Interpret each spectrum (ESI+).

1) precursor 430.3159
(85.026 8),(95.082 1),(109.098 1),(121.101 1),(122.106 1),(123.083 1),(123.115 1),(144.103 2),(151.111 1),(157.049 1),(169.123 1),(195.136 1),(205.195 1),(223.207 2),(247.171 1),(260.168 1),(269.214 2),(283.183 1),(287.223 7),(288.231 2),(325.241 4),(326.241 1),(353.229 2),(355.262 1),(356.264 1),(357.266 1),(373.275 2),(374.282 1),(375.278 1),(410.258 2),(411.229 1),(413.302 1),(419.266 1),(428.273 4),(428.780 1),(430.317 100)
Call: Ion formula C23H44NO6+; adduct and structure open. This scan alone may not settle the call. Observed at 5.7 min.

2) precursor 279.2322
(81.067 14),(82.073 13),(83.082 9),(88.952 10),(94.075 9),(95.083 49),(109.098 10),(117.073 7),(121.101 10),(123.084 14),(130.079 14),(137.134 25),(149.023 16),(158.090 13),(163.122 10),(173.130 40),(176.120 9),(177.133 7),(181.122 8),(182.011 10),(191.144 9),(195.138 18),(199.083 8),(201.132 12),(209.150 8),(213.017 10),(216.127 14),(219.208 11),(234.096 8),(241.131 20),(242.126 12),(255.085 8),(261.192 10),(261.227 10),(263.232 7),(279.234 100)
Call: Low-mass fragments fit 121.101 C9H13+. Observed at 5.7 min.

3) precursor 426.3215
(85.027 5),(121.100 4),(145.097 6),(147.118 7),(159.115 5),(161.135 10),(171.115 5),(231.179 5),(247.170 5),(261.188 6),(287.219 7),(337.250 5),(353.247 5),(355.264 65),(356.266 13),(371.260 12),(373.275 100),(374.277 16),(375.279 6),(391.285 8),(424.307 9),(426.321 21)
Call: Ion formula C24H44NO5+; adduct and structure open. This scan alone may not settle the call. Observed at 5.7 min.

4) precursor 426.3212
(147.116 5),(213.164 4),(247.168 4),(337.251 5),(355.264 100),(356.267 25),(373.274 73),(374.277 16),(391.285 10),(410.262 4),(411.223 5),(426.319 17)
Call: Ion formula C24H44NO5+; adduct and structure open. This scan alone may not settle the call. Observed at 5.7 min.

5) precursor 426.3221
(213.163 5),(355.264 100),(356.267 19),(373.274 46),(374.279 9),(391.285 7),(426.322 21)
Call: Ion formula C24H44NO5+; adduct and structure open. This scan alone may not settle the call. Observed at 5.8 min.

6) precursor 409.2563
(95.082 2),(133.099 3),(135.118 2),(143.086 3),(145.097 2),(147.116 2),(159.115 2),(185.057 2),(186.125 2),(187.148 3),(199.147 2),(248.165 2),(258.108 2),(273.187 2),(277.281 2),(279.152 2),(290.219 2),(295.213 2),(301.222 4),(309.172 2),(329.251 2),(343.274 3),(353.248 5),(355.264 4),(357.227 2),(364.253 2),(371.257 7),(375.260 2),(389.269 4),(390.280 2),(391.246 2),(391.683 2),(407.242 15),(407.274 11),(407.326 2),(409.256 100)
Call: Low-mass fragments fit 147.116 C11H15+, 143.086 C11H11+. Observed at 5.8 min.

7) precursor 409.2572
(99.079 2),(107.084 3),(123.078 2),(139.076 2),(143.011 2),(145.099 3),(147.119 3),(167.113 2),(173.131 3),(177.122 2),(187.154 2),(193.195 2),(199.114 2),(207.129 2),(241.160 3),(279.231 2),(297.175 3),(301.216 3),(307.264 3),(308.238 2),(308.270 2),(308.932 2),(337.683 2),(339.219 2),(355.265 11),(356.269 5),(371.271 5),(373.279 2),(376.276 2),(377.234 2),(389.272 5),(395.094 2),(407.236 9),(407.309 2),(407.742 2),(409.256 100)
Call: Precursor loses HCl to 373.279. Low-mass fragments fit 139.076 C8H11O2+. Observed at 5.8 min.

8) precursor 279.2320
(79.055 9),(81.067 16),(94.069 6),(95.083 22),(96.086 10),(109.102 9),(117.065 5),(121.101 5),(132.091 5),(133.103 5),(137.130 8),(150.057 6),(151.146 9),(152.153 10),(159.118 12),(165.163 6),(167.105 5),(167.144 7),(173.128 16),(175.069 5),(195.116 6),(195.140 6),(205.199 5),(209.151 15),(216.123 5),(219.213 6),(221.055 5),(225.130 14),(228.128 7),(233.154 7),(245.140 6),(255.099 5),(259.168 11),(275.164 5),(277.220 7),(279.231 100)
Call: Ion formula C18H31O2+; adduct and structure open. Some main peaks are unassigned, so the spectrum may be mixed. Observed at 5.8 min.

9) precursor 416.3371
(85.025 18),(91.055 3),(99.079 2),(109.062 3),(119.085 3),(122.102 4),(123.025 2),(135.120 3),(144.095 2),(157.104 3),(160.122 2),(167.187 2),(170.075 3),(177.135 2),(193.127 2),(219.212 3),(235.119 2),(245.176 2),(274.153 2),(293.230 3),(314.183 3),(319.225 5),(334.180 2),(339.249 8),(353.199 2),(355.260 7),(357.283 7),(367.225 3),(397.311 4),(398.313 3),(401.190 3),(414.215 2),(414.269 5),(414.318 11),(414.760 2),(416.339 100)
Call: Low-mass fragments fit 119.085 C9H11+, 91.055 C7H7+. Observed at 5.8 min.

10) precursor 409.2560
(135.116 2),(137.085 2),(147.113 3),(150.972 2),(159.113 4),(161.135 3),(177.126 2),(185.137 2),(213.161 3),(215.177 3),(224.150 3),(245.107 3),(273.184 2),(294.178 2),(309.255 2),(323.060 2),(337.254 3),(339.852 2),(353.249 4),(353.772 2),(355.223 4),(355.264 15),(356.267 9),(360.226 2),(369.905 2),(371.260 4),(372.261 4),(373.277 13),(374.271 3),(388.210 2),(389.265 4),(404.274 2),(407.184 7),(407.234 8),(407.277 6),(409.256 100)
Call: Precursor loses HCl to 373.277, 3 H2O to 355.223. Low-mass fragments fit 135.116 C10H15+. Observed at 5.8 min.

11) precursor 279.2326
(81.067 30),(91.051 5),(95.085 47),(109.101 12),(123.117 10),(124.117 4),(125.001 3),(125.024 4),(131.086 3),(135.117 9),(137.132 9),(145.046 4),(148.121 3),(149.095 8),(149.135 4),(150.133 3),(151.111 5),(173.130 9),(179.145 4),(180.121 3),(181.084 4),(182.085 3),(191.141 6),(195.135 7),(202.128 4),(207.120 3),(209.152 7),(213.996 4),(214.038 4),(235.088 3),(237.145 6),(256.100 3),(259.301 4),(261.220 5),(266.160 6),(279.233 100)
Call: Precursor loses H2O to 261.220. Low-mass fragments fit 137.132 C10H17+, 135.117 C10H15+, 123.117 C9H15+, 109.101 C8H13+, 95.085 C7H11+. Observed at 5.9 min.

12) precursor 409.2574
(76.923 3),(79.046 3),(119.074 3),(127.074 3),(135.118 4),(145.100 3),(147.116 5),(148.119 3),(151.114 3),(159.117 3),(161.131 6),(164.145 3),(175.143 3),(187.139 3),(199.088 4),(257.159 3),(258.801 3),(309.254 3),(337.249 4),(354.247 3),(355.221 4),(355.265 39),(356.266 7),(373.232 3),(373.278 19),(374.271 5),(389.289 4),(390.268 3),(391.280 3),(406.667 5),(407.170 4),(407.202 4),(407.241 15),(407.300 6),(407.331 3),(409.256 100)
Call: Precursor loses HCl to 373.278. Low-mass fragments fit 161.131 C12H17+, 159.117 C12H15+, 147.116 C11H15+. Observed at 5.9 min.

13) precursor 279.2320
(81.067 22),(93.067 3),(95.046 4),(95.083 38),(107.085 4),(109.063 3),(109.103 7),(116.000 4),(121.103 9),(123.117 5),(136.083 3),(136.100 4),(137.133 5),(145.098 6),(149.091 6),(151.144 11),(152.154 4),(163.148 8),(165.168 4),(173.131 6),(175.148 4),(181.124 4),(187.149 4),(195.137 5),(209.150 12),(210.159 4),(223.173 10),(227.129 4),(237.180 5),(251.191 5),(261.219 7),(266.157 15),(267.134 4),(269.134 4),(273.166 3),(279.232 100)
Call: Ion formula C18H31O2+; adduct and structure open. Some main peaks are unassigned, so the spectrum may be mixed. Observed at 5.9 min.

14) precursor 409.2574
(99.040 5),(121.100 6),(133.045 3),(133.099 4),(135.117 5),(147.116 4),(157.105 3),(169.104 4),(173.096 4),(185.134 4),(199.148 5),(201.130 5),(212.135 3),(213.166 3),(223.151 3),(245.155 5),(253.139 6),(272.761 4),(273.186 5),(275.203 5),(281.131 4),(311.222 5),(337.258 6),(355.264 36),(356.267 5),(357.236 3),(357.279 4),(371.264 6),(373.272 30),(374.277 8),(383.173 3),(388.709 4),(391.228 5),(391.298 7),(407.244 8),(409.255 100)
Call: Low-mass fragments fit 147.116 C11H15+, 135.117 C10H15+, 121.100 C9H13+. Observed at 5.9 min.

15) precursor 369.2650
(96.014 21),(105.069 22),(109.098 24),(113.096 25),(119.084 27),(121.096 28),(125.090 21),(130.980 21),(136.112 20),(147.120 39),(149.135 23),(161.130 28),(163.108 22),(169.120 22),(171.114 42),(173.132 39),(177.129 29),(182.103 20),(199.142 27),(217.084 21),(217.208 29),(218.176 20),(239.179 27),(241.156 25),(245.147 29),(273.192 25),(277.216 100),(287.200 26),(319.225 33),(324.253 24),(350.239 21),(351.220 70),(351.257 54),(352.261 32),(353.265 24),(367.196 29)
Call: Low-mass fragments fit 136.112 C9H14N+, 121.096 C4H13N2O2+, 113.096 C7H13O+, 105.069 C8H9+. Observed at 5.9 min.

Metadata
Source: Mus musculus
MS platform: maXis
Preparation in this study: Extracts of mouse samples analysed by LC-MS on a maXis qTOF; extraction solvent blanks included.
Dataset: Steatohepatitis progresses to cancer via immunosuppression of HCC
